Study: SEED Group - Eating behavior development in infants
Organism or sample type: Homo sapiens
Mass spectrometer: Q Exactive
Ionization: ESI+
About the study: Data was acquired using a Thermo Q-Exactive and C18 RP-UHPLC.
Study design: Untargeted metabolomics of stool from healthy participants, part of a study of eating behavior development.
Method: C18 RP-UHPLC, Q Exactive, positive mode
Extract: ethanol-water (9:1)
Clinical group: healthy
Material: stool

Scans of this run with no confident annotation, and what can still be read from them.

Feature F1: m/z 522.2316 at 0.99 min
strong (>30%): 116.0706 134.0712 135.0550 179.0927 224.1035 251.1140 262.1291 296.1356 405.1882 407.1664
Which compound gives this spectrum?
Low-mass fragments fit 134.0712 C7H8N3+, 116.0706 C5H10NO2+. No formula scored well. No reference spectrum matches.

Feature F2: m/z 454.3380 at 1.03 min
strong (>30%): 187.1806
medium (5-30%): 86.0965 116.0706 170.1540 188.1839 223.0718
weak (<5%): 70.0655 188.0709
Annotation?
Low-mass fragments fit 170.1540 C10H20NO+, 116.0706 C5H10NO2+, 86.0965 C5H12N+. No formula scored well. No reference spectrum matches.

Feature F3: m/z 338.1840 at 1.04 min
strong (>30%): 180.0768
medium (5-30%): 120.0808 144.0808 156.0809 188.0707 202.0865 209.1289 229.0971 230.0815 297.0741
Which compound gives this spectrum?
Best ion formula, uncertain: C18H25N3NaO2+. (p = 0.76).
Assigned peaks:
  120.0808: C8H10N+
  144.0808: C10H10N+
  156.0809: C11H10N+
  180.0768: C8H10N3O2+
  188.0707: C11H10NO2+
  202.0865: C12H12NO2+
  209.1289: C11H17N2O2+
  229.0971: C13H13N2O2+

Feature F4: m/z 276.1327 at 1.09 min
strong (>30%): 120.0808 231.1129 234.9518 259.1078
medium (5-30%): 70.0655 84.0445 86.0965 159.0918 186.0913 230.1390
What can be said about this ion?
Ion C14H18N3O3+, likely [M+H]+ of C14H17N3O3; structure open. A better scan would help confirm this. (p = 0.80).
Chance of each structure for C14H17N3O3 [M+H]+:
  tryptophylalanine, CC(NC(=O)C(N)Cc1c[nH]c2ccccc12)C(=O)O (0.51)
  Alanyl-tryptophan, CC(N)C(=O)NC(Cc1c[nH]c2ccccc12)C(=O)O (0.03)
  not listed (0.46)
Assigned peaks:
  70.0655: C4H8N+
  84.0445: C4H6NO+
  86.0965: C5H12N+
  120.0808: C8H10N+
  159.0918: C10H11N2+
  186.0913: C12H12NO+ (C2H6N2O2 lost)
  231.1129: C13H15N2O2+ (CH3NO lost)
  259.1078: C14H15N2O3+ (NH3 lost)

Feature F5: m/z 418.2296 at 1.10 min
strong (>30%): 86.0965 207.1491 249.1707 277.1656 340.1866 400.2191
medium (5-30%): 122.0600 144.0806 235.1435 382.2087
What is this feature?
Precursor loses H2O to 400.2191, 2 H2O to 382.2087. Low-mass fragments fit 144.0806 C10H10N+, 122.0600 C7H8NO+, 86.0965 C5H12N+. No formula scored well. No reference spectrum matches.

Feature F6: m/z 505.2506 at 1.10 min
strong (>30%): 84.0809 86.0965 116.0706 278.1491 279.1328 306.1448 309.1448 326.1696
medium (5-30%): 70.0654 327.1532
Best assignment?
Low-mass fragments fit 116.0706 C5H10NO2+, 86.0965 C5H12N+, 84.0809 C5H10N+, 70.0654 C4H8N+. No formula scored well. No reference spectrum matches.

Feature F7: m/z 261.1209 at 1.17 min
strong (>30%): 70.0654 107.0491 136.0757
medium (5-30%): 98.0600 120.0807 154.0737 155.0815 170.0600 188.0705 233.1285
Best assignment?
Low-mass fragments fit 155.0815 C7H11N2O2+, 136.0757 C8H10NO+, 120.0807 C8H10N+, 107.0491 C7H7O+, 98.0600 C5H8NO+, 70.0654 C4H8N+. No formula scored well. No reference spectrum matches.

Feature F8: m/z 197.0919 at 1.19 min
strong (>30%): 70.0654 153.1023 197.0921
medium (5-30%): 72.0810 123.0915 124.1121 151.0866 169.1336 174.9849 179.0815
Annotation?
Ion C9H13N2O3+, likely [M+H]+ of C9H12N2O3; structure open. (p = 0.80).
Assigned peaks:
  70.0654: C4H8N+
  72.0810: C4H10N+
  123.0915: C7H11N2+ (C2H2O3 lost)
  151.0866: C8H11N2O+ (CH2O2 lost)
  153.1023: C8H13N2O+ (CO2 lost)
  179.0815: C9H11N2O2+ (H2O lost)
  197.0921: precursor

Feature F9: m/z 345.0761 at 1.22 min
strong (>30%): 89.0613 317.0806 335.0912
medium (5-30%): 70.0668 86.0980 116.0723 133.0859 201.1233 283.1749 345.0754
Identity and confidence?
Precursor loses CO to 317.0806. No formula scored well. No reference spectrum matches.

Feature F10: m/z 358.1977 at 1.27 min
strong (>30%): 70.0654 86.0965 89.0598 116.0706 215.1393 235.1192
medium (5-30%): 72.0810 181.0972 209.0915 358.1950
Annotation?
Ion C16H28N3O6+, likely [M+H]+ of C16H27N3O6; structure open. (p = 0.83).
Chance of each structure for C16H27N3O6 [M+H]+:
  Leu-Glu-Pro, CC(C)CC(N)C(=O)NC(CCC(=O)O)C(=O)N1CCCC1C(=O)O (0.19)
  Ile-Glu-Pro, CCC(C)C(N)C(=O)NC(CCC(=O)O)C(=O)N1CCCC1C(=O)O (0.10)
  Glu-Leu-Pro, CC(C)CC(NC(=O)C(N)CCC(=O)O)C(=O)N1CCCC1C(=O)O (0.10)
  Glu-Ile-Pro, CCC(C)C(NC(=O)C(N)CCC(=O)O)C(=O)N1CCCC1C(=O)O (0.07)
  not listed (0.54)
Assigned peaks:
  70.0654: C4H8N+
  72.0810: C4H10N+
  86.0965: C5H12N+
  89.0598: C4H9O2+
  116.0706: C5H10NO2+
  181.0972: C9H13N2O2+
  209.0915: C10H13N2O3+
  215.1393: C10H19N2O3+
  358.1950: precursor

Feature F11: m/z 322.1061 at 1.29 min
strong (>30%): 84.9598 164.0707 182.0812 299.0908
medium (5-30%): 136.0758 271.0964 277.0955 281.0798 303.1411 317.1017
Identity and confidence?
Low-mass fragments fit 136.0758 C8H10NO+. No formula scored well. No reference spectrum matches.

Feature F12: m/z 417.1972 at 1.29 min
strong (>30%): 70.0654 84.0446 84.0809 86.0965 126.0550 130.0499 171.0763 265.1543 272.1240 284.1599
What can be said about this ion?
Ion C17H29N4O8+, likely [M+H]+ of C17H28N4O8; structure open. (p = 0.80).
Assigned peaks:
  70.0654: C4H8N+
  84.0446: C4H6NO+
  84.0809: C5H10N+
  86.0965: C5H12N+
  126.0550: C6H8NO2+
  130.0499: C5H8NO3+
  171.0763: C7H11N2O3+
  265.1543: C14H21N2O3+
  272.1240: C11H18N3O5+
  284.1599: C13H22N3O4+

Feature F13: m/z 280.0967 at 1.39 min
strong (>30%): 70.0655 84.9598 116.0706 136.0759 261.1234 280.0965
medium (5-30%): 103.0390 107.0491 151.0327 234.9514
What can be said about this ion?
Low-mass fragments fit 116.0706 C5H10NO2+, 107.0491 C7H7O+, 103.0390 C4H7O3+, 70.0655 C4H8N+. No formula scored well. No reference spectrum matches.

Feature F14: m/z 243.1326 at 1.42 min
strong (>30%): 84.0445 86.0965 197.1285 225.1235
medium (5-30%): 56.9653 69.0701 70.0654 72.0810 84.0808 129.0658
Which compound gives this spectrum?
Ion C11H19N2O4+, likely [M+H]+ of C11H18N2O4; structure open. (p = 0.80).
Chance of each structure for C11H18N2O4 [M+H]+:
  3-(5-butan-2-yl-3,6-dioxopiperazin-2-yl)propanoic acid, CCC(C)C1NC(=O)C(CCC(=O)O)NC1=O (0.06)
  PyroglutamylIsoleucine, CCC(C)C(NC(=O)C1CCC(=O)N1)C(=O)O (0.06)
  Pyroglutamylleucine, CC(C)CC(NC(=O)C1CCC(=O)N1)C(=O)O (0.05)
  not listed (0.83)
Assigned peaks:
  69.0701: C5H9+
  70.0654: C4H8N+
  72.0810: C4H10N+
  84.0445: C4H6NO+
  84.0808: C5H10N+
  86.0965: C5H12N+
  129.0658: C5H9N2O2+
  197.1285: C10H17N2O2+ (CH2O2 lost)
  225.1235: C11H17N2O3+ (H2O lost)

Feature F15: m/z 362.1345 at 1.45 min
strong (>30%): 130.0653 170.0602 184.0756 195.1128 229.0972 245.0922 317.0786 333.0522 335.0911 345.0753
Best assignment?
Tentative formulas, best first: C17H20N3O6+ (score 0.77, explains 67%). The first would be C17H19N3O6 as [M+H]+. If C17H20N3O6+: assigned ions: 245.0922 C13H13N2O3+, 229.0972 C13H13N2O2+, 195.1128 C10H15N2O2+, 184.0756 C12H10NO+, 170.0602 C11H8NO+, 130.0653 C9H8N+. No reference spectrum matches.
